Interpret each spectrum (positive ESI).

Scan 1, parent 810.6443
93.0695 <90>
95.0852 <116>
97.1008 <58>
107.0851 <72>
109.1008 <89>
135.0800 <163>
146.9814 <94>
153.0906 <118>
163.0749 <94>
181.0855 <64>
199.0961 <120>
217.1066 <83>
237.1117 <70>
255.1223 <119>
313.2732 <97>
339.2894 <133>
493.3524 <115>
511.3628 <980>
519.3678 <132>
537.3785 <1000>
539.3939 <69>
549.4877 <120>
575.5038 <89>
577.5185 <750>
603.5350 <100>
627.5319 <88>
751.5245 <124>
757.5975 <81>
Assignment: Small ions: 109.1008 C8H13+, 107.0851 C8H11+, 97.1008 C7H13+, 95.0852 C7H11+, 93.0695 C7H9+. No confident formula. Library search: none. Retention 8.2 min. Energy setting: 35.

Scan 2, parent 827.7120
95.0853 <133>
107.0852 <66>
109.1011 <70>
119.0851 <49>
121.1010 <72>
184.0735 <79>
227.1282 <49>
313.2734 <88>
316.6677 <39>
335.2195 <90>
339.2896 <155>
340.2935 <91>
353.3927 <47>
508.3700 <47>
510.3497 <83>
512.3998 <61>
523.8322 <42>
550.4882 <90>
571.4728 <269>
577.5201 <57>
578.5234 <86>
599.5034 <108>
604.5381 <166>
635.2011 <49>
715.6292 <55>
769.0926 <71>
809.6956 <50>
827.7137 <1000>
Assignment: Small ions: 121.1010 C9H13+, 119.0851 C9H11+, 109.1011 C8H13+, 107.0852 C8H11+, 95.0853 C7H11+. No confident formula. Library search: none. Retention 8.2 min. Energy setting: 35.

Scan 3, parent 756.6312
85.1012 <145> [C6H13+]
87.0439 <216> [C4H7O2+]
89.0596 <740>
95.0854 <191> [C7H11+]
97.0648 <77> [C6H9O+]
97.1012 <81> [C7H13+]
109.1011 <146> [C8H13+]
117.0909 <119> [C6H13O2+]
125.0595 <73> [C7H9O2+]
133.0858 <632>
134.0889 <72>
175.0959 <89> [C8H15O4+]
177.1120 <335>
221.1386 <92>
239.2375 <87> [C16H31O+]
313.2738 <706> [C19H37O3+]
339.2899 <337> [C21H39O3+]
369.3524 <137> [C27H45+]
425.3647 <89>
455.2943 <81>
483.3321 <1000>
483.3687 <273> [C28H51O6+]
511.3997 <177> [C30H55O6+]
523.4722 <185> [C33H63O4+]
549.4874 <190> [C35H65O4+]
551.5034 <751> [C35H67O4+]
577.5191 <530> [C37H69O4+ (loss of C7H17NO4)]
624.5935 <75> [C39H78NO4+ (loss of C5H8O4)]
Assignment: Best ion formula, uncertain: C44H86NO8+. This scan alone may not settle the call. Estimated probability 0.71. The spectrum may be mixed. Retention 8.2 min. Energy setting: 35.

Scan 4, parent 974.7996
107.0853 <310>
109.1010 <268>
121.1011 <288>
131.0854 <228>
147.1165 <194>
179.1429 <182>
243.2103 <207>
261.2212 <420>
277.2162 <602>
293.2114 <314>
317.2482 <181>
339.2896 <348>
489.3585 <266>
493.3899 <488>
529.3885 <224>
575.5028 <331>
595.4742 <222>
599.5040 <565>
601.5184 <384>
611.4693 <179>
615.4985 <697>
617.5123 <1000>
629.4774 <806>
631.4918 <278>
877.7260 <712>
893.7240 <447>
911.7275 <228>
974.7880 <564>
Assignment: Small ions: 147.1165 C11H15+, 131.0854 C10H11+, 121.1011 C9H13+, 109.1010 C8H13+, 107.0853 C8H11+. No confident formula. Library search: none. Retention 8.2 min. Energy setting: 35.

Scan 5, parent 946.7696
95.0854 <467> [C7H11+]
107.0853 <246> [C8H11+]
109.1010 <320> [C8H13+]
121.1009 <297> [C9H13+]
135.1167 <362> [C10H15+]
149.1323 <250> [C11H17+]
243.2106 <200> [C18H27+]
261.2209 <293> [C18H29O+]
277.2162 <1000> [C18H29O2+]
293.2112 <483> [C18H29O3+]
339.2900 <298> [C21H39O3+]
351.2532 <211> [C21H35O4+]
489.3581 <205> [C30H49O5+]
491.3726 <205> [C30H51O5+]
493.3890 <352> [C30H53O5+]
547.3993 <221> [C33H55O6+]
573.4869 <297> [C37H65O4+]
589.4825 <640> [C37H65O5+]
599.5038 <456> [C39H67O4+]
601.5190 <270> [C39H69O4+]
611.4674 <495>
615.4980 <629> [C39H67O5+]
617.5134 <870> [C39H69O5+]
627.4620 <325>
629.4778 <774> [C39H65O6+]
631.4917 <520> [C39H67O6+]
877.7261 <527>
893.7209 <233> [C57H97O7+ (loss of 2 H2O + NH3)]
Assignment: Best ion formula, uncertain: C57H104NO9+. Retention 8.2 min. Energy setting: 35.

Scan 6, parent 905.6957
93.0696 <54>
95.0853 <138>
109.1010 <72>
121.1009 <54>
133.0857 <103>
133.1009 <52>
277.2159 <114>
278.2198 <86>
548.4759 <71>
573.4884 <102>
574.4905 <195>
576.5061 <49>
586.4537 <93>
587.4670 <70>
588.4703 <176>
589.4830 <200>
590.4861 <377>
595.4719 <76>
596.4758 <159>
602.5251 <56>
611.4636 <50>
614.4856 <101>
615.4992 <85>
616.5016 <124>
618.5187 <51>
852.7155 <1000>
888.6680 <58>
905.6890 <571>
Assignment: Small ions: 121.1009 C9H13+, 109.1010 C8H13+, 95.0853 C7H11+, 93.0696 C7H9+. No confident formula. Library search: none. The spectrum may be mixed. Retention 8.2 min. Energy setting: 35.

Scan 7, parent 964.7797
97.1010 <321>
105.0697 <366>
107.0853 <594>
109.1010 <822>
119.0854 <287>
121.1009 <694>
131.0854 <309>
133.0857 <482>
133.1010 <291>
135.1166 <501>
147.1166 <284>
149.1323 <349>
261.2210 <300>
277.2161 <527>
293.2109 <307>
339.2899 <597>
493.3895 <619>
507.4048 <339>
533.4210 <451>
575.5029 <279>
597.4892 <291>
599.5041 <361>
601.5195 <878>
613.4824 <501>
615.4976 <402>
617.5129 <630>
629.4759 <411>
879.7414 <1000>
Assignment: Small ions: 149.1323 C11H17+, 147.1166 C11H15+, 135.1166 C10H15+, 131.0854 C10H11+, 121.1009 C9H13+, 119.0854 C9H11+, 109.1010 C8H13+, 107.0853 C8H11+, 105.0697 C8H9+, 97.1010 C7H13+. No confident formula. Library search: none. Retention 8.3 min. Energy setting: 35.

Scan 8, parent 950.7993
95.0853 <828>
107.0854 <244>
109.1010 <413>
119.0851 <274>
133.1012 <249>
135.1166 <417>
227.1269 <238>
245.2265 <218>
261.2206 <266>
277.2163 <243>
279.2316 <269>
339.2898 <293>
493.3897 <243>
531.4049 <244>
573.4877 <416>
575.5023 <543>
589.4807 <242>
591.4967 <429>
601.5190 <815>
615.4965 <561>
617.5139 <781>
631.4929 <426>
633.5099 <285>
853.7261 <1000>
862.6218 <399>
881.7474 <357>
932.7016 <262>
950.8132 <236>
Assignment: Small ions: 135.1166 C10H15+, 119.0851 C9H11+, 109.1010 C8H13+, 107.0854 C8H11+, 95.0853 C7H11+. No confident formula. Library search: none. Retention 8.3 min. Energy setting: 35.

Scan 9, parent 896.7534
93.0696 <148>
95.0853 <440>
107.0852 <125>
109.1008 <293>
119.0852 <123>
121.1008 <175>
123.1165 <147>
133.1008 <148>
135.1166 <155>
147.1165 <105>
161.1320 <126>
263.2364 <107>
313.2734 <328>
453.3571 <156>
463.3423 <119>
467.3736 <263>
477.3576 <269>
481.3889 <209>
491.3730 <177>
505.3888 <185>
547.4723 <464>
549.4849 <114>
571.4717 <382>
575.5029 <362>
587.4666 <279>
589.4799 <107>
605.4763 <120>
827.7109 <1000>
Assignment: Small ions: 161.1320 C12H17+, 147.1165 C11H15+, 135.1166 C10H15+, 123.1165 C9H15+, 121.1008 C9H13+, 119.0852 C9H11+, 109.1008 C8H13+, 107.0852 C8H11+, 95.0853 C7H11+, 93.0696 C7H9+. No confident formula. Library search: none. Retention 8.3 min. Energy setting: 35.

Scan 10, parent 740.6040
83.0855 <175> [C6H11+]
93.0698 <41> [C7H9+]
95.0854 <120> [C7H11+]
97.1010 <46> [C7H13+]
109.1011 <68> [C8H13+]
111.0804 <95> [C7H11O+]
121.1012 <45> [C9H13+]
123.1169 <41> [C9H15+]
135.1168 <48> [C10H15+]
139.0755 <48> [C8H11O2+]
157.0858 <146> [C8H13O3+]
175.0965 <189> [C8H15O4+]
213.1122 <1000> [C11H17O4+]
237.2211 <42> [C16H29O+]
311.2580 <59> [C19H35O3+]
313.2735 <56> [C19H37O3+]
339.2896 <53> [C21H39O3+]
441.3216 <338> [C25H45O6+]
449.3266 <140>
467.3370 <659> [C27H47O6+]
469.3527 <611> [C27H49O6+]
477.3579 <81>
495.3685 <397> [C29H51O6+]
549.4876 <977> [C35H65O4+ (loss of C8H17NO4)]
575.5027 <88> [C37H67O4+ (loss of C6H15NO4)]
577.5095 <69>
705.5659 <469> [C43H77O7+ (loss of H2O + NH3)]
Assignment: Best ion formula, uncertain: C43H82NO8+. Retention 8.3 min. Energy setting: 35.

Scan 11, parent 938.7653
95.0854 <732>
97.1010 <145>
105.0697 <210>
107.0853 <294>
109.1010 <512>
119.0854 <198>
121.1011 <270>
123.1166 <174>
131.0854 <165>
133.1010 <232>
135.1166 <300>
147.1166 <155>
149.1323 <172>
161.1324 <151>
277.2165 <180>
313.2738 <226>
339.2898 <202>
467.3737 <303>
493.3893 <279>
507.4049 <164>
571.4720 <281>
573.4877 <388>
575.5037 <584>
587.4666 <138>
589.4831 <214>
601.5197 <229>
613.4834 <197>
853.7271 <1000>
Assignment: Small ions: 161.1324 C12H17+, 149.1323 C11H17+, 147.1166 C11H15+, 135.1166 C10H15+, 131.0854 C10H11+, 123.1166 C9H15+, 121.1011 C9H13+, 119.0854 C9H11+, 109.1010 C8H13+, 107.0853 C8H11+, 105.0697 C8H9+, 97.1010 C7H13+, 95.0854 C7H11+. No confident formula. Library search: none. Retention 8.3 min. Energy setting: 35.

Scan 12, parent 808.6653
95.0853 <212> [C7H11+]
97.1010 <105> [C7H13+]
105.0695 <88> [C8H9+]
109.1010 <174> [C8H13+]
121.1011 <125> [C9H13+]
135.1167 <133> [C10H15+]
146.9816 <128>
313.2735 <110> [C19H37O3+]
339.2899 <454> [C21H39O3+]
491.3359 <146>
491.3741 <139> [C30H51O5+]
493.3889 <142> [C30H53O5+]
507.3691 <94> [C30H51O6+]
509.3474 <1000> [C29H49O7+]
509.3820 <118> [C30H53O6+]
517.3523 <119>
535.3627 <643>
537.4157 <89> [C32H57O6+]
549.4874 <98> [C35H65O4+]
551.5024 <105> [C35H67O4+]
575.5027 <243> [C37H67O4+]
577.5192 <675> [C37H69O4+]
579.5262 <123>
603.5345 <765> [C39H71O4+]
624.5688 <86>
625.5721 <516>
749.5648 <833>
773.6191 <102>
Assignment: Best ion formula, uncertain: C48H90NO8+. Retention 8.3 min. Energy setting: 35.

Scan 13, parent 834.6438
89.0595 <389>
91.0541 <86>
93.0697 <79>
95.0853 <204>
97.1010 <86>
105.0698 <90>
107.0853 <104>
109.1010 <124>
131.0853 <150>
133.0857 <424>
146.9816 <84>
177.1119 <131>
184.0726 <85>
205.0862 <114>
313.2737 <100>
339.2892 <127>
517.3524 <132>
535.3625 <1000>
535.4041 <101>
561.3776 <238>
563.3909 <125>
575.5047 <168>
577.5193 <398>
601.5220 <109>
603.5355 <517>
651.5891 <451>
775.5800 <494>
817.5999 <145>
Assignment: Small ions: 131.0853 C10H11+, 109.1010 C8H13+, 107.0853 C8H11+, 105.0698 C8H9+, 97.1010 C7H13+, 95.0853 C7H11+, 93.0697 C7H9+, 91.0541 C7H7+, 89.0595 C4H9O2+. Possible markers: 89.0595 (polyethylene glycol unit). No confident formula. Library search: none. The spectrum may be mixed. Retention 8.3 min. Energy setting: 35.

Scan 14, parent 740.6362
83.0854 <177> [C6H11+]
95.0854 <121> [C7H11+]
109.1011 <99> [C8H13+]
111.0804 <94> [C7H11O+]
121.1011 <61> [C9H13+]
129.0909 <49> [C7H13O2+]
135.1169 <54> [C10H15+]
139.0752 <43> [C8H11O2+]
157.0859 <118> [C8H13O3+]
175.0964 <251> [C8H15O4+]
213.1122 <1000> [C11H17O4+]
311.2582 <59> [C19H35O3+]
313.2733 <72> [C19H37O3+]
339.2895 <79> [C21H39O3+]
367.3347 <48> [C27H43+]
425.3624 <45> [C26H49O4+]
441.3209 <353> [C25H45O6+]
449.3265 <146>
467.3368 <663>
469.3525 <582> [C27H49O6+]
477.3577 <70>
495.3679 <318>
549.4382 <46>
549.4874 <976> [C35H65O4+ (loss of C9H21NO3)]
575.5026 <122>
577.5093 <107>
705.5661 <413>
Assignment: Best ion formula, uncertain: C44H86NO7+. This scan alone may not settle the call. Estimated probability 0.90. The spectrum may be mixed. Retention 8.3 min. Energy setting: 35.

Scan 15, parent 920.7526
95.0854 <373> [C7H11+]
107.0853 <153> [C8H11+]
109.1010 <258> [C8H13+]
121.1010 <153> [C9H13+]
133.1009 <147>
135.1165 <125> [C10H15+]
243.2103 <121> [C18H27+]
277.2161 <121> [C18H29O2+]
313.2741 <137> [C19H37O3+]
339.2908 <119> [C24H37N+•]
477.3578 <188> [C29H49O5+]
479.3739 <122> [C29H51O5+]
491.3723 <172> [C30H51O5+]
493.3903 <117>
505.3894 <120> [C31H53O5+]
507.4043 <183> [C31H55O5+]
531.4047 <130> [C33H55O5+]
571.4721 <135> [C37H63O4+]
573.4885 <250> [C37H65O4+]
575.5027 <340> [C37H67O4+]
587.4667 <185> [C37H63O5+]
589.4814 <173> [C37H65O5+]
591.4963 <295> [C37H67O5+]
597.4880 <129>
613.4820 <134>
631.4914 <210> [C39H67O6+]
853.7274 <1000>
869.7242 <221>
Assignment: Best ion formula, uncertain: C55H102NO9+. This scan alone may not settle the call. Estimated probability 0.69. Retention 8.3 min. Energy setting: 35.

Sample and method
Sample origin: Homo sapiens
Acquired on: Obitrap ID-X Tribrid
Clinical group: deceased body donor
Material: tibial bone
Decomposition stage: Fresh
Time: 2-10 days (fresh, pre-placement)
Method: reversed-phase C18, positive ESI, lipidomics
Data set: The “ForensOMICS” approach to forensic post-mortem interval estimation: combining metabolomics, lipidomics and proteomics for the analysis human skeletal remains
